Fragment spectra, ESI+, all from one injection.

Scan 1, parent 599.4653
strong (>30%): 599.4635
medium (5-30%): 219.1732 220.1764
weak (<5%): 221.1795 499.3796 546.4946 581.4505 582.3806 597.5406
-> Tentative composition C36H64NaO5+. This ion alone may not settle the call. Retention 192 s.

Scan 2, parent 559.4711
strong (>30%): 559.4715 [C36H63O4+ (precursor)]
medium (5-30%): 541.4626 [C36H61O3+]
weak (<5%): 173.1331 [C13H17+] 279.2323 [C18H31O2+] 307.2621 [C20H35O2+] 317.2523 333.2770 [C22H37O2+] 345.2781 [C23H37O2+] 359.2621 417.3669 500.3215 513.4658 [C35H61O2+] 523.4524 [C36H59O2+] 557.6996
-> Tentative composition C36H63O4+. (p = 0.80). Retention 193 s.

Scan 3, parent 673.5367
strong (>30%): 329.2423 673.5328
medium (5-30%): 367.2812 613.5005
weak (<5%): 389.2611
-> Ranked ion formulas (unconfirmed): C37H73N2O8+ (score 0.19, explains 100%). Retention 194 s.

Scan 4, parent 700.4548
strong (>30%): 641.3801 [C32H59NaO9P+] 659.2867 700.4520 [C35H68NNaO9P+ (precursor)]
medium (5-30%): 517.3846
weak (<5%): 495.4102
-> Tentative composition C35H68NNaO9P+. (p = 0.54). Retention 194 s.

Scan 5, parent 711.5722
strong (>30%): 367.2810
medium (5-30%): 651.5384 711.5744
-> A weak lead: MG 17:0, C20H40O4, [2M+Na]+. This ion alone may not settle the call. (p = 0.57). Retention 194 s.

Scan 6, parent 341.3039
strong (>30%): 281.2489 [C18H33O2+] 299.2578 [C18H35O3+] 323.2272 341.3049 [C21H41O3+ (precursor)]
medium (5-30%): 57.0738 91.0551 [C7H7+] 95.0852 [C7H11+] 147.1163 [C11H15+] 152.0629 167.0881 263.2383 [C18H31O+] 291.2771 301.1403 309.2864
-> Tentative composition C21H41O3+. (p = 0.52). Retention 196 s.

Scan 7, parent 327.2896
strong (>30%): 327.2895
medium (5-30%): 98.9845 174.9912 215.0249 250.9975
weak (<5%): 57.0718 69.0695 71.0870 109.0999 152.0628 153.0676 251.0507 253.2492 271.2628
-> Tentative composition C20H39O3+. This ion alone may not settle the call. Retention 198 s.

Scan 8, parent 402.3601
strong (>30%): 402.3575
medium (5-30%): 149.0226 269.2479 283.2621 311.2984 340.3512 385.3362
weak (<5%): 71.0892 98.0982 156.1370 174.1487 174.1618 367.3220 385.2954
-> Losses from the precursor: H2O + NH3 to 367.3220, C3H9NO2 to 311.2984. Retention 200 s.

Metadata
Preparation in this study: Serum lipid extraction.
Method: LC-QTOF positive mode
Run type: pooled QC
Project: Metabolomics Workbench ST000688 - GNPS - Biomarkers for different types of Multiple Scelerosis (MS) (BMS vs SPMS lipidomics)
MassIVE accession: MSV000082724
